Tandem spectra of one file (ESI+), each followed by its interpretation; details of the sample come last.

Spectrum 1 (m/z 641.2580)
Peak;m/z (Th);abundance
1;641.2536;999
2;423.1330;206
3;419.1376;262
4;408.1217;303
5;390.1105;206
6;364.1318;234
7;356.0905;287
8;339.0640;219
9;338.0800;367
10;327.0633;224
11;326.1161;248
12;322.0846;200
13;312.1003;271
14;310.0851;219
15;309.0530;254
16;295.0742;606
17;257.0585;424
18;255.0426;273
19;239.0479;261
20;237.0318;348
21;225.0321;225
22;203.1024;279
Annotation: Unknown. Elutes at 2.7 min.

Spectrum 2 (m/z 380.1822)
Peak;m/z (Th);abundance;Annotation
1;380.1795;63;C18H26N3O6+ (precursor)
2;215.1028;112;C9H15N2O4+
3;188.1113;43;
4;187.1078;999;C8H15N2O3+
5;169.0972;42;C8H13N2O2+
6;166.0864;184;C9H12NO2+
7;142.0863;40;C7H12NO2+
8;127.0866;44;C6H11N2O+
9;120.0808;142;C8H10N+
Annotation: Likely Asp-Val-Phe, CC(C)C(NC(=O)C(N)CC(=O)O)C(=O)NC(Cc1ccccc1)C(=O)O or a close isomer (C18H25N3O6, [M+H]+). Class: Polypeptides. Elutes at 2.4 min.
Structure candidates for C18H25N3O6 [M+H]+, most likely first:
Asp-Val-Phe, CC(C)C(NC(=O)C(N)CC(=O)O)C(=O)NC(Cc1ccccc1)C(=O)O (71%)
other (29%)

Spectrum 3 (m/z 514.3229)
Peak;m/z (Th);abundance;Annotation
1;430.1770;96;
2;328.2231;263;C16H30N3O4+
3;326.2438;67;C17H32N3O3+
4;231.0974;77;C9H15N2O5+
5;230.1580;65;
6;229.1549;843;C11H21N2O3+
7;228.1707;71;C11H22N3O2+
8;227.1757;179;C12H23N2O2+
9;215.1392;999;C10H19N2O3+
10;211.1443;77;C11H19N2O2+
11;210.0911;49;C14H12NO+
12;201.1234;48;C9H17N2O3+
13;199.1806;78;C11H23N2O+
14;199.1442;108;C10H19N2O2+
15;197.1285;344;C10H17N2O2+
16;187.1078;222;C8H15N2O3+
17;183.1497;76;C10H19N2O+
18;171.1491;67;C9H19N2O+
19;169.1336;185;C9H17N2O+
20;159.1129;80;C7H15N2O2+
21;159.0916;61;C10H11N2+
22;120.0808;63;C8H10N+
Annotation: Ion formula probably C24H44N5O7+. The call may need more than this one scan. Elutes at 2.9 min.

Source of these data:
MS platform: Q Exactive
Study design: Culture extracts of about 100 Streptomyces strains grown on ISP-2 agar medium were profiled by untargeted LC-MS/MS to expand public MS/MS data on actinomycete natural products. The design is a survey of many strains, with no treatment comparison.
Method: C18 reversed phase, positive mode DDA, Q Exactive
Run type: pooled QC
Project: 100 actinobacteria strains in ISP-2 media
